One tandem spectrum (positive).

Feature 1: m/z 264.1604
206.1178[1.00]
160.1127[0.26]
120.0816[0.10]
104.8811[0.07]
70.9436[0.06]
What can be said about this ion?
Likely formula C15H21NO3 ([M+H]+, ion C15H22NO3+). RT = 1.9 min.
Assigned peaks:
206.1178 = C12H16NO2+
160.1127 = C11H14N+
120.0816 = C8H10N+
Candidates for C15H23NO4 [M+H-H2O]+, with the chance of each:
ethyl 4-[bis(2-hydroxypropyl)amino]benzoate, CCOC(=O)c1ccc(N(CC(C)O)CC(C)O)cc1 (11%)
other (89%)

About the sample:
Organism: Homo sapiens
MS platform: Q Exactive
Study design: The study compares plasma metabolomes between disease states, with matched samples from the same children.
Extract: methanol-water 4:1
Clinical group: other illness (unspecified)
Material: blood plasma
Method: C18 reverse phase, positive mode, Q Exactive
Study: Kawasaki Disease - Blood Plasma - Untargeted LC-MS
Tags: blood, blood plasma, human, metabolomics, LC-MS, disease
